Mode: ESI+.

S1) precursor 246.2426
246.2427 999 C14H32NO2+ (precursor)
228.2304 147
202.2161 41 C12H28NO+ loss of C2H4O
132.9644 18
124.0867 17
106.0857 125
88.0755 125
70.0650 77
Interpretation: Composition C14H32NO2+; not identified further. Confidence 1.00. Observed at 268 s.

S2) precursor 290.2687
290.2687 289 C16H36NO3+ (precursor)
272.2626 55
243.2508 104
242.2481 999 C15H32NO+ loss of CH4O2
122.0818 63 C4H12NO3+
88.0763 281 C4H10NO+
Interpretation: Ion C16H36NO3+, likely [M+H]+ of C16H35NO3; structure open. Confidence 0.81. Observed at 314 s.
Structure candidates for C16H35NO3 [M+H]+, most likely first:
  0.46 N,N-bis(2-hydroxyethyl)dodecan-1-amine oxide, CCCCCCCCCCCC[N+]([O-])(CCO)CCO
  0.54 other

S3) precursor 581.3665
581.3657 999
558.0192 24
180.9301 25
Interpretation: Ion formula probably C30H54NaO9+. Another ion of the same compound would help confirm this. Observed at 402 s.

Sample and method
Mass spectrometer: maXis
Run details: run type: blank
Study: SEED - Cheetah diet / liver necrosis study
